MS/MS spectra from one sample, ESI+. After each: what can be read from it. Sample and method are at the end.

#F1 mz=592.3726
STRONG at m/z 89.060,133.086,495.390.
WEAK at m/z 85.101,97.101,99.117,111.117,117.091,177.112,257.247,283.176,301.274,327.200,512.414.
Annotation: Tentatively CCCCCCCCCCCCOCCOCCOCCOCCOCCOCCOCCOS(=O)(=O)O or a related isomer (C26H54O11S, [M+NH4]+). Class: Organic sulfuric acids and derivatives. Estimated probability 0.57. RT = 700 s.
Annotated peaks: 495.390 = C26H55O8+ (H3NO3S lost); 301.274 = C18H37O3+; 257.247 = C16H33O2+; 177.112 = C8H17O4+; 133.086 = C6H13O3+; 117.091 = C6H13O2+; 111.117 = C8H15+; 99.117 = C7H15+; 97.101 = C7H13+; 89.060 = C4H9O2+; 85.101 = C6H13+
Possible structures for C26H54O11S [M+NH4]+ (probability): CCCCCCCCCCCCOCCOCCOCCOCCOCCOCCOCCOS(=O)(=O)O, p=0.57; not listed, p=0.43

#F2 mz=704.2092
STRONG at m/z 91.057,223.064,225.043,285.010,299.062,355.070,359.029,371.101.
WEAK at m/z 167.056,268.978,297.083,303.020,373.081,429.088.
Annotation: Likely siloxane background ion. Estimated probability 0.95. RT = 770 s

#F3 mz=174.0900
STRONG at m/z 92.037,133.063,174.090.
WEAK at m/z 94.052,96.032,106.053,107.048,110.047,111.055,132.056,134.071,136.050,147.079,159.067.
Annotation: Small ions: 132.056 C7H6N3+. RT = 763 s

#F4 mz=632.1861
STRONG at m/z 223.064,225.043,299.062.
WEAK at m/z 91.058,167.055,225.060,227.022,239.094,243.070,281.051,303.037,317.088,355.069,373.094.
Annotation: Likely siloxane background ion. Estimated probability 0.95. RT = 784 s

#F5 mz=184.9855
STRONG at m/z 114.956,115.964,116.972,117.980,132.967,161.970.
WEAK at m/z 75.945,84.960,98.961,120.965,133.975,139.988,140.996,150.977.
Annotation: Likely inorganic or metal-containing ion. Estimated probability 0.80. RT = 786 s

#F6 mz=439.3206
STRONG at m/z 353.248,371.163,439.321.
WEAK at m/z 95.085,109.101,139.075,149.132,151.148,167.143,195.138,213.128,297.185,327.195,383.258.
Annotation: Composition C29H43O3+; not identified further. A better scan would help confirm this. Estimated probability 0.95. RT = 711 s.
Annotated peaks: 439.321 = precursor; 353.248 = C24H33O2+ (C5H10O lost); 297.185 = C20H25O2+ (C9H18O lost); 195.138 = C12H19O2+; 149.132 = C11H17+; 109.101 = C8H13+

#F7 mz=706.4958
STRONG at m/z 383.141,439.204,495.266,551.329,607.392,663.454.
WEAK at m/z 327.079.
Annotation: Candidate ion formulas, none certain: C44H69NO4P+ (87% of fragment height). RT = 782 s

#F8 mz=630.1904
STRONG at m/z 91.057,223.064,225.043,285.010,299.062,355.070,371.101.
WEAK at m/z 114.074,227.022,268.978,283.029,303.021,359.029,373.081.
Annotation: Likely siloxane background ion. Estimated probability 0.95. RT = 727 s

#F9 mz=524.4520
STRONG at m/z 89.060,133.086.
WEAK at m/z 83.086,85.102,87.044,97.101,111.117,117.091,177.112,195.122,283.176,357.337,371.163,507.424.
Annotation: Tentatively CCCCCCCCCCCCCCCCOCCOCCOCCOCCOCCOCCO or a related isomer (C28H58O7, [M+NH4]+). Class: Organooxygen compounds. Estimated probability 0.57. RT = 714 s.
Annotated peaks: 283.176 = C12H27O7+; 111.117 = C8H15+; 97.101 = C7H13+; 87.044 = C4H7O2+; 85.102 = C6H13+; 83.086 = C6H11+
Possible structures for C28H58O7 [M+NH4]+ (probability): CCCCCCCCCCCCCCCCOCCOCCOCCOCCOCCOCCO, p=0.57; not listed, p=0.43

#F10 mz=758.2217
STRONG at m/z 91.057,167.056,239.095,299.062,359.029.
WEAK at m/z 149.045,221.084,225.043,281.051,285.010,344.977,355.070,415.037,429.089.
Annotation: Likely siloxane background ion. Estimated probability 0.95. RT = 748 s

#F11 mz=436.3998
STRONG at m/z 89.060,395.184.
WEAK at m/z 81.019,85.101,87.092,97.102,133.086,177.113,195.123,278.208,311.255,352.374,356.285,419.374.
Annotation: Composition C24H54NO5+; not identified further. Much of the strong signal is not assigned to this ion. RT = 716 s

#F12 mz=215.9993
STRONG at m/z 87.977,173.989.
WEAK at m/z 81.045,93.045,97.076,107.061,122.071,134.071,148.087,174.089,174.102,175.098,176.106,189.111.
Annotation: Neutral losses: C2H2O to 173.989. RT = 741 s

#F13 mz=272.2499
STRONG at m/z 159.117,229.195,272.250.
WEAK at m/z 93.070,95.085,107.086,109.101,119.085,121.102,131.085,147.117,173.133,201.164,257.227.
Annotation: Unknown. RT = 768 s

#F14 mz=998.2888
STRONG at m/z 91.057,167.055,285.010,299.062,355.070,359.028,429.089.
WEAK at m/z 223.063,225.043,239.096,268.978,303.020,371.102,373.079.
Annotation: Likely siloxane background ion. Estimated probability 0.95. RT = 730 s

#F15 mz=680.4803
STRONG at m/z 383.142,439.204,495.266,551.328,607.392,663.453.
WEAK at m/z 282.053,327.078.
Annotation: Likely Tris(2,4-di-tert-butylphenyl)phosphate, CC(C)(C)c1ccc(OP(=O)(Oc2ccc(C(C)(C)C)cc2C(C)(C)C)Oc2ccc(C(C)(C)C)cc2C(C)(C)C)c(C(C)(C)C)c1 (C42H63O4P, [M+NH4]+). Class: Organic phosphoric acids and derivatives. Estimated probability 0.84. RT = 780 s.
Annotated peaks: 663.453 = C42H64O4P+ (NH3 lost); 607.392 = C38H56O4P+ (C4H11N lost); 551.328 = C34H48O4P+ (C8H19N lost); 495.266 = C30H40O4P+ (C12H27N lost); 439.204 = C26H32O4P+; 383.142 = C22H24O4P+; 327.078 = C18H16O4P+
Possible structures for C42H63O4P [M+NH4]+ (probability): Tris(2,4-di-tert-butylphenyl)phosphate, CC(C)(C)c1ccc(OP(=O)(Oc2ccc(C(C)(C)C)cc2C(C)(C)C)Oc2ccc(C(C)(C)C)cc2C(C)(C)C)c(C(C)(C)C)c1, p=0.84; not listed, p=0.16

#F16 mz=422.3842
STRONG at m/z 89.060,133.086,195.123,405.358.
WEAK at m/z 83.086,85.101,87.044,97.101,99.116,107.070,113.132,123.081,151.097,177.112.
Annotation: Tentatively 2-[2-[2-(2-pentadecoxyethoxy)ethoxy]ethoxy]ethanol, CCCCCCCCCCCCCCCOCCOCCOCCOCCO or a related isomer (C23H48O5, [M+NH4]+). Class: Organooxygen compounds. Estimated probability 0.51. RT = 698 s.
Annotated peaks: 405.358 = C23H49O5+ (NH3 lost); 195.123 = C8H19O5+; 151.097 = C6H15O4+; 107.070 = C4H11O3+; 97.101 = C7H13+; 85.101 = C6H13+; 83.086 = C6H11+
Possible structures for C23H48O5 [M+NH4]+ (probability): 2-[2-[2-(2-pentadecoxyethoxy)ethoxy]ethoxy]ethanol, CCCCCCCCCCCCCCCOCCOCCOCCOCCO, p=0.51; not listed, p=0.49

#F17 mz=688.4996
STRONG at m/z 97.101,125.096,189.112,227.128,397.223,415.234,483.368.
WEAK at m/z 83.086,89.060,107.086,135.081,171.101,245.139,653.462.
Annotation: Tentative composition C37H70NO10+. RT = 702 s.
Annotated peaks: 653.462 = C37H65O9+ (H2O + NH3 lost); 483.368 = C28H51O6+; 245.139 = C12H21O5+; 227.128 = C12H19O4+; 189.112 = C9H17O4+; 171.101 = C9H15O3+; 135.081 = C9H11O+; 125.096 = C8H13O+; 107.086 = C8H11+; 97.101 = C7H13+; 83.086 = C6H11+

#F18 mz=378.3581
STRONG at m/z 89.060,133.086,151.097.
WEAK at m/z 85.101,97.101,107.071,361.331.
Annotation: Tentatively 2-[2-(2-pentadecoxyethoxy)ethoxy]ethanol, CCCCCCCCCCCCCCCOCCOCCOCCO or a related isomer (C21H44O4, [M+NH4]+). Class: Organooxygen compounds. Estimated probability 0.66. RT = 698 s.
Annotated peaks: 361.331 = C21H45O4+ (NH3 lost); 151.097 = C6H15O4+; 107.071 = C4H11O3+; 97.101 = C7H13+; 85.101 = C6H13+
Possible structures for C21H44O4 [M+NH4]+ (probability): 2-[2-(2-pentadecoxyethoxy)ethoxy]ethanol, CCCCCCCCCCCCCCCOCCOCCOCCO, p=0.66; not listed, p=0.34

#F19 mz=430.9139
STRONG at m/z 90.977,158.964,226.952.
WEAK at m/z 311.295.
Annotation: Likely salt cluster ion: C6H6O12Na7+. Estimated probability 0.84. RT = 785 s

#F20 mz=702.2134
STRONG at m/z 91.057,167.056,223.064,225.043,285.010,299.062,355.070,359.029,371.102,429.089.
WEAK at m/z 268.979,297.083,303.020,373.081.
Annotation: Likely siloxane background ion. Estimated probability 0.95. RT = 720 s

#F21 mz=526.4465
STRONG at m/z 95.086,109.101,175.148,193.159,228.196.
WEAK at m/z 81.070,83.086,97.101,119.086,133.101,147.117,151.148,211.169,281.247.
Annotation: Composition C31H60NO5+; not identified further. Class: Carboxylic acids and derivatives. A better scan would help confirm this. Estimated probability 0.98. RT = 707 s.
Annotated peaks: 281.247 = C18H33O2+; 228.196 = C13H26NO2+; 211.169 = C13H23O2+; 193.159 = C13H21O+; 175.148 = C13H19+; 151.148 = C11H19+; 147.117 = C11H15+; 133.101 = C10H13+; 119.086 = C9H11+; 109.101 = C8H13+; 97.101 = C7H13+; 95.086 = C7H11+; 83.086 = C6H11+; 81.070 = C6H9+

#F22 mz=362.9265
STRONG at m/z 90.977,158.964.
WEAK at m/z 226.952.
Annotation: Likely salt cluster ion: C5H5O10Na6+. Estimated probability 0.94. RT = 781 s

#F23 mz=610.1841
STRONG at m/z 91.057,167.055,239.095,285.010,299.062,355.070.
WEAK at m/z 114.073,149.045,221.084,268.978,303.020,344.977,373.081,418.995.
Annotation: Likely siloxane background ion. Estimated probability 0.95. RT = 721 s

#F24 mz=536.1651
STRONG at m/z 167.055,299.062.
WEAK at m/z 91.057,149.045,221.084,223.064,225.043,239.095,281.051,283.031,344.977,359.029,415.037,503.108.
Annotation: Likely siloxane background ion. Estimated probability 0.95. RT = 724 s

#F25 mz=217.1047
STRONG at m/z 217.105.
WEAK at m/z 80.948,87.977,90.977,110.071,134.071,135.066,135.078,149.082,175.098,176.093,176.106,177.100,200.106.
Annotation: Small ions: 149.082 C7H9N4+, 135.066 C6H7N4+, 134.071 C7H8N3+, 110.071 C5H8N3+. RT = 746 s

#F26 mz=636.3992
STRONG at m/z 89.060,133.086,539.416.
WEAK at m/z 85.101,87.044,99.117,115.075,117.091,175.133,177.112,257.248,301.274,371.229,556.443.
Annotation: Likely CCCCCCCCCCCCOCCOCCOCCOCCOCCOCCOCCOCCOS(=O)(=O)O or a close isomer (C28H58O12S, [M+NH4]+). Class: Organic sulfuric acids and derivatives. Estimated probability 0.72. RT = 702 s.
Annotated peaks: 539.416 = C28H59O9+ (H3NO3S lost); 301.274 = C18H37O3+; 257.248 = C16H33O2+; 177.112 = C8H17O4+; 175.133 = C9H19O3+; 133.086 = C6H13O3+; 117.091 = C6H13O2+; 115.075 = C6H11O2+; 99.117 = C7H15+; 89.060 = C4H9O2+; 87.044 = C4H7O2+; 85.101 = C6H13+
Possible structures for C28H58O12S [M+NH4]+ (probability): CCCCCCCCCCCCOCCOCCOCCOCCOCCOCCOCCOCCOS(=O)(=O)O, p=0.72; not listed, p=0.28

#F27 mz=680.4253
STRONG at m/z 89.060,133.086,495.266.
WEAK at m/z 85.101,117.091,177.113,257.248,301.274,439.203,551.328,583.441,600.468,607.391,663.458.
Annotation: Tentatively CCCCCCCCCCCCOCCOCCOCCOCCOCCOCCOCCOCCOCCOS(=O)(=O)O or a related isomer (C30H62O13S, [M+NH4]+). Class: Organic sulfuric acids and derivatives. Estimated probability 0.58. RT = 703 s.
Annotated peaks: 583.441 = C30H63O10+ (H3NO3S lost); 301.274 = C18H37O3+; 257.248 = C16H33O2+; 177.113 = C8H17O4+; 133.086 = C6H13O3+; 117.091 = C6H13O2+; 89.060 = C4H9O2+; 85.101 = C6H13+
Possible structures for C30H62O13S [M+NH4]+ (probability): CCCCCCCCCCCCOCCOCCOCCOCCOCCOCCOCCOCCOCCOS(=O)(=O)O, p=0.58; not listed, p=0.42

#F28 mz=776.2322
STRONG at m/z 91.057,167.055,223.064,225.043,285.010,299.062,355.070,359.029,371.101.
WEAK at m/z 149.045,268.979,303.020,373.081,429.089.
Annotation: Likely siloxane background ion. Estimated probability 0.95. RT = 758 s

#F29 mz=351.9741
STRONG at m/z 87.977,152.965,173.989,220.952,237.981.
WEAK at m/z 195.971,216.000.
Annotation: Likely inorganic or metal-containing ion. Estimated probability 0.80. RT = 778 s

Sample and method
Source given for the study: environmental samples
Instrument: Q Exactive
Study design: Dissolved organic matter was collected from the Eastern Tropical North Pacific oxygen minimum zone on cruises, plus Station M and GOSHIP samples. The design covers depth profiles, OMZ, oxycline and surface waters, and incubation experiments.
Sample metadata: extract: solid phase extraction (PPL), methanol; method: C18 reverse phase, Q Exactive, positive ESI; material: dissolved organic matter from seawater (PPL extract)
Title: Lab ETNP 2017 and 2018
MassIVE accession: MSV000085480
